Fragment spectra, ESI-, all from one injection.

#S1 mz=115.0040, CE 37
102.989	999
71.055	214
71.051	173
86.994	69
Composition C4H3O4-; not identified further. Much of the strong signal is not assigned to this ion. The spectrum may be mixed. It comes off at 24.2 min.

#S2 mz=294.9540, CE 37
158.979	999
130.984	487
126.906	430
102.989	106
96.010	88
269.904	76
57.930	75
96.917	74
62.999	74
Likely inorganic or metal-containing ion. It comes off at 24.3 min.

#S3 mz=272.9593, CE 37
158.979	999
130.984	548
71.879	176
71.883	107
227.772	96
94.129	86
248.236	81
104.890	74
Likely inorganic or metal-containing ion. It comes off at 24.3 min.

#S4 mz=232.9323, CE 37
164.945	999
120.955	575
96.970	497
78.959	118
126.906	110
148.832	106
Likely inorganic or metal-containing ion. It comes off at 24.4 min.

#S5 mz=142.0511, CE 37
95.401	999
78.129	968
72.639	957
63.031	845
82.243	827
Composition C6H8NO3-; not identified further. A better scan would help confirm this. Much of the strong signal is not assigned to this ion. It comes off at 24.4 min.

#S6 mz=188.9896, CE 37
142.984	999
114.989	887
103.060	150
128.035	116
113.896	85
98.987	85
Mass differences fit CH2O2 to 142.984, C2H2O3 to 114.989. No formula scored well. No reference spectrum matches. It comes off at 24.5 min.

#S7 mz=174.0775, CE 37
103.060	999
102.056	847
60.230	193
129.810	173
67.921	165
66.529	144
Ion C7H12NO4-, likely [M-H]- of C7H13NO4; structure open. Much of the strong signal is not assigned to this ion. It comes off at 24.6 min.

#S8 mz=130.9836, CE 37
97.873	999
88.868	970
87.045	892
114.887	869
Likely inorganic or metal-containing ion. It comes off at 24.6 min.

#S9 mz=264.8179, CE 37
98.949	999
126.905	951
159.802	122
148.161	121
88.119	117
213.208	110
Likely inorganic or metal-containing ion. It comes off at 24.6 min.

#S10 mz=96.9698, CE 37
78.959	999	O3P-
96.970	111	precursor
Ion formula probably H2O4P-. May be an in-source fragment. It comes off at 24.6 min.

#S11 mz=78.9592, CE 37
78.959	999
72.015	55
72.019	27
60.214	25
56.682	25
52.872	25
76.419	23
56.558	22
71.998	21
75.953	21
Composition O3P-; not identified further. May be an in-source fragment. It comes off at 24.7 min.

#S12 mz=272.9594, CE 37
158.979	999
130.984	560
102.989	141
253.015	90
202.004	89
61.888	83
Likely inorganic or metal-containing ion. It comes off at 24.8 min.

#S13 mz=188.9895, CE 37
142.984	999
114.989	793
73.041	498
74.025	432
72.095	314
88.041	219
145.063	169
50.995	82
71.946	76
Mass differences fit CH2O2 to 142.984, C2H2O3 to 114.989. No formula scored well. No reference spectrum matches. The spectrum may be mixed. It comes off at 24.9 min.

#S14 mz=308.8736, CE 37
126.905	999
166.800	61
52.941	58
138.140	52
Likely inorganic or metal-containing ion. It comes off at 25.0 min.

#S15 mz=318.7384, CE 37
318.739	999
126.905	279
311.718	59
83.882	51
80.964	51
Likely inorganic or metal-containing ion. It comes off at 25.3 min.

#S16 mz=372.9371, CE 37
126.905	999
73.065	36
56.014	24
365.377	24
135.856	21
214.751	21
Likely inorganic or metal-containing ion. It comes off at 25.4 min.

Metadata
Organism: Mus musculus
Mass spectrometer: Thermo Q Exactive Plus Orbitrap
Study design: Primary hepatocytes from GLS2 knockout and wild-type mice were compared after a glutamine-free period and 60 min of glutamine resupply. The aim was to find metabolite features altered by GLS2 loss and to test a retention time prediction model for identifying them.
Preparation in this study: Hepatocytes extracted on dry ice with 80:20 methanol:water, dried, reconstituted in acetonitrile:methanol:water; mixed mode HILICpak VT50 2D column, Q Exactive Plus, negative ESI, full MS 65-975 m/z.
Sample: time: 60 min after glutamine; treatment: 5 mM glutamine resupply after glutamine-free medium; material: primary hepatocytes; genotype: GLS2 knockout
Study: GLS2KO vs WT mouse hepatocytes
Accession: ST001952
